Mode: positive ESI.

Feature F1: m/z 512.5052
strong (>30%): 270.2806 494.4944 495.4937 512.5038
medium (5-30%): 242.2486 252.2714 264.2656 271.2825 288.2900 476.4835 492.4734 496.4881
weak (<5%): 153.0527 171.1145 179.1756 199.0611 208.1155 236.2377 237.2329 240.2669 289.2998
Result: The ion is C32H66NO3+. This scan alone may not settle the call. It comes off at 540 s.

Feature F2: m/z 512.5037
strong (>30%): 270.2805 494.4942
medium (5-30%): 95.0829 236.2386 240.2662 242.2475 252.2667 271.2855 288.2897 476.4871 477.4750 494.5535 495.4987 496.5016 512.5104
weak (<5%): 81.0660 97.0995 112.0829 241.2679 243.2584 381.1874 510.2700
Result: The ion is C32H66NO3+. This scan alone may not settle the call. It comes off at 541 s.

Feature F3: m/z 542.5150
strong (>30%): 524.5021 [C33H66NO3+]
medium (5-30%): 109.1010 [C8H13+] 240.2671 [C16H34N+] 252.2726 270.2771 [C17H36NO+] 288.2933 506.4924 [C33H64NO2+] 525.5018 539.4447
weak (<5%): 83.0849 [C6H11+] 84.0820 97.0637 97.0933 113.0611 121.1022 142.1211 173.9967 195.1731 243.1326 254.2508 489.4550 524.6089
Result: Tentatively the lipid Cer 33:0;O3 (C33H67NO4, [M+H]+). It comes off at 529 s.

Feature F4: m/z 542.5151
strong (>30%): 524.5002 [C33H66NO3+]
medium (5-30%): 83.0832 125.0764 151.1353 165.0699 192.9990 240.2651 252.2714 256.2574 270.2756 272.2559 [C16H34NO2+] 273.2539 286.2695 299.2617 401.3026 432.2267 478.4976 [C32H64NO+] 524.6760 525.5047 532.5330 540.5477 542.5222
Result: Likely formula C33H67NO4 ([M+H]+, ion C33H68NO4+). Likely class: Sphingolipids. It comes off at 525 s.

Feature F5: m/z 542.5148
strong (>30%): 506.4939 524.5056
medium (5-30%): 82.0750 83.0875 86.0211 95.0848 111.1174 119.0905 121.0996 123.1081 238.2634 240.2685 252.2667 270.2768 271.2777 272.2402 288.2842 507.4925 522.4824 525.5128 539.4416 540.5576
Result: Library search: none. No formula scored well. Neutral losses: 2 H2O to 506.4939. Fragments with one fitting formula: 95.0848 C7H11+. It comes off at 528 s.

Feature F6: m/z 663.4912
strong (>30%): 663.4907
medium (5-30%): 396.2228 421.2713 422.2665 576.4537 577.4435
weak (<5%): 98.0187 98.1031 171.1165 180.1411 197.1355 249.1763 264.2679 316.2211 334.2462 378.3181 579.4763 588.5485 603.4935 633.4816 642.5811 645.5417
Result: The ion is C36H68N2NaO7+. This scan alone may not settle the call. It comes off at 531 s.

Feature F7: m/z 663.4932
strong (>30%): 663.4931 [C36H68N2NaO7+ precursor]
medium (5-30%): 80.0630 115.0488 [C4H7N2O2+] 128.0317 [C3H7NNaO3+] 165.0882 [C8H14NaO2+] 185.9899 201.1597 237.0718 261.1933 [C14H26N2NaO+] 334.2400 [C23H30N2+•] 335.2319 362.3145 391.2643 396.2108 396.6608 421.2730 576.4550 [C33H63NNaO5+] 577.4665 621.4307 645.4863 660.0190 660.5367
Result: Tentative composition C36H68N2NaO7+. This scan alone may not settle the call. It comes off at 533 s.
Structure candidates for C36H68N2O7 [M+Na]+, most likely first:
  28% CC(C)CCCCCCCCCCCC(=O)OC(CCCCCCCCCCC(C)C)CC(=O)NCC(=O)NC(CO)C(=O)O
  10% Topostin D (D640), CCCCCCCCCCCCCC(CC(=O)NCC(=O)NC(CO)C(=O)O)OC(=O)CCCCCCCCCCCC(C)C
  62% other

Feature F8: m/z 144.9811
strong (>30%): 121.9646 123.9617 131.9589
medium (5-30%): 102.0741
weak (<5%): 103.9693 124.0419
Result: Likely inorganic or metal-containing ion. It comes off at 529 s.

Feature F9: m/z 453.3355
strong (>30%): 187.0367 [C9H8NaO3+] 453.3349 [C28H46NaO3+ precursor]
medium (5-30%): 205.0478
weak (<5%): 188.0384
Result: Tentative composition C28H46NaO3+. It comes off at 532 s.
Structure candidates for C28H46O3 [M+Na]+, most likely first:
  11% Cc1c(O)cc2c(c1C=O)OC(C)(CCCC(C)CCCC(C)CCCC(C)C)CC2
  10% Cc1cc(O)c(C=O)c2c1OC(C)(CCCC(C)CCCC(C)CCCC(C)C)CC2
  6% CC(=O)c1c(O)ccc2c1OC(C)(CCCC(C)CCCC(C)CCCC(C)C)CC2
  4% CC(=O)c1cc2c(cc1O)OC(C)(CCCC(C)CCCC(C)CCCC(C)C)CC2
  69% other

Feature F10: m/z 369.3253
strong (>30%): 187.1226 [C12H15N2+] 369.3251 [C25H41N2+ precursor]
medium (5-30%): 131.0722 171.0910 [C11H11N2+] 172.1008 186.1132 [C12H14N2+•] 188.1228 199.1220 [C13H15N2+] 200.1240 213.1362
weak (<5%): 117.0581 157.0894 173.1107 174.1112 180.0735 185.1079 202.1442 242.1839 353.6885 354.3029 355.3081 [C24H39N2+] 356.3302
Result: Tentative composition C25H41N2+. This scan alone may not settle the call. It comes off at 536 s.

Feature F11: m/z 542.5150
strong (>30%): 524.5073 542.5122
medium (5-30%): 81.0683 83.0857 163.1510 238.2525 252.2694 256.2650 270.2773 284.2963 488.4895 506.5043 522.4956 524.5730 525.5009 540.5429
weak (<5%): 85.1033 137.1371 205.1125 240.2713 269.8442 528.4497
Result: The ion is C33H68NO4+. It comes off at 524 s.

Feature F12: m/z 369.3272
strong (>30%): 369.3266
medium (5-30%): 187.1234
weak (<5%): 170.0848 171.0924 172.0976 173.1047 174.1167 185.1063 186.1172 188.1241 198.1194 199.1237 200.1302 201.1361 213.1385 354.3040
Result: Tentative composition C25H41N2+. This scan alone may not settle the call. It comes off at 538 s.

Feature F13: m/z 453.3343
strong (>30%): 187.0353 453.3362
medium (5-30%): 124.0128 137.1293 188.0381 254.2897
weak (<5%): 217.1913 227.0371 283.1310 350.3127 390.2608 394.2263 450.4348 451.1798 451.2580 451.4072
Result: Tentative composition C30H45O3+. This scan alone may not settle the call. Much of the strong signal is not assigned to this ion. It comes off at 529 s.

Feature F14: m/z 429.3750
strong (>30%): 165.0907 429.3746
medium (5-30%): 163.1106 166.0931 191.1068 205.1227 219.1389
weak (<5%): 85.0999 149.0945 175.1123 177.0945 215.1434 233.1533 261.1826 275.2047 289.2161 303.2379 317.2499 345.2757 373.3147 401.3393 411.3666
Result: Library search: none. Tentative formulas, best first: C26H53O2S+ (score 0.09, explains 48%). It comes off at 524 s.

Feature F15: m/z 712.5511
strong (>30%): 414.2981 [C26H40NO3+]
medium (5-30%): 81.0676 95.0827 101.0714 135.1148 158.0786 159.1148 161.1269 169.0990 177.1291 211.1459 [C16H19+] 215.1851 225.1544 297.2235 304.1871 339.2721 415.3066 [C26H41NO3+•]
weak (<5%): 109.1006 [C8H13+] 149.1338 155.0847 [C12H11+] 173.1302 231.2050
Result: Tentative composition C44H74NO6+. It comes off at 528 s.
Structure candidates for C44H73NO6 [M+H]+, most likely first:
  39% CCCCCC=CCC=CCCCCCCCC(=O)OC1CCC2(C)C(CCC3C2CC(O)C2(C)C(C(C)CCC(=O)NCC(=O)O)CCC32)C1
  61% other

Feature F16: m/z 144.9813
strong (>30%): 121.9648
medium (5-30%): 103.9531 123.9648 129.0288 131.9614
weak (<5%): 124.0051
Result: Likely inorganic or metal-containing ion. It comes off at 528 s.

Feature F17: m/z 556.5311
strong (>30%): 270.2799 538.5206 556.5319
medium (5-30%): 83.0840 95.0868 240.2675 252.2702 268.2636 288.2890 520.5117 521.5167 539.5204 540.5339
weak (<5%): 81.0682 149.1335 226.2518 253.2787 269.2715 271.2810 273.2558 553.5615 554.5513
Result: The ion is C34H70NO4+. This scan alone may not settle the call. It comes off at 538 s.

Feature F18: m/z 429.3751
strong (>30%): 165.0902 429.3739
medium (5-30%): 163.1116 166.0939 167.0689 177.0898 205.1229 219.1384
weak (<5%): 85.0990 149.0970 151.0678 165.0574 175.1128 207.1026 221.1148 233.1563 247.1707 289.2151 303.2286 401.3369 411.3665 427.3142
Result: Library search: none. Tentative formulas, best first: C26H53O2S+ (score 0.09, explains 34%). Fragments with one fitting formula: 163.1116 C11H15O+. It comes off at 533 s.

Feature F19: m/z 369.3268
strong (>30%): 369.3271 [C25H41N2+ precursor]
medium (5-30%): 187.1228 [C12H15N2+]
weak (<5%): 171.0937 172.0972 173.1060 [C11H13N2+] 174.1166 185.1060 [C12H13N2+] 186.1150 [C12H14N2+•] 188.1277 199.1210 [C13H15N2+] 200.1296 213.1365 [C14H17N2+] 354.3026 [C24H38N2+•]
Result: Tentative composition C25H41N2+. It comes off at 539 s.

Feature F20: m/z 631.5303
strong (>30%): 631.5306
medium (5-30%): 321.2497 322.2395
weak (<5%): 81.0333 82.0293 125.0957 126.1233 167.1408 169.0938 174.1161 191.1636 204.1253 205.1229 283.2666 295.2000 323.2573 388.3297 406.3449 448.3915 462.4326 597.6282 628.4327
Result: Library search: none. No formula scored well. Fragments with one fitting formula: 125.0957 C8H13O+, 82.0293 C4H4NO+, 81.0333 C5H5O+. It comes off at 524 s.

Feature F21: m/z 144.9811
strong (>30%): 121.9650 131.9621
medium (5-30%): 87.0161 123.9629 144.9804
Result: Likely inorganic or metal-containing ion. It comes off at 529 s.

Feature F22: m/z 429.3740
strong (>30%): 165.0911 [C10H13O2+] 429.3725 [C29H49O2+ precursor]
medium (5-30%): 81.0687 [C6H9+] 109.0967 111.1095 137.0935 139.0760 145.0981 149.0973 151.0745 [C9H11O2+] 161.0604 163.1081 166.0928 167.0702 175.0765 175.1115 [C12H15O+] 177.0933 205.1223 [C13H17O2+] 219.1440 235.1334 303.2309 [C20H31O2+] 401.3547
Result: The ion is C29H49O2+. This scan alone may not settle the call. It comes off at 532 s.

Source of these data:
Source: Homo sapiens
MS platform: maXis
Study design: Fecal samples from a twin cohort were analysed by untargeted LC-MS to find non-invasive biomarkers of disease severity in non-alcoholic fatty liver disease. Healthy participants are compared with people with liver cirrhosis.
Material: feces
Method: reverse phase C18, ESI positive, maXis II
Extract: methanol-water (1:1)
Clinical group: healthy
Data set: twin study
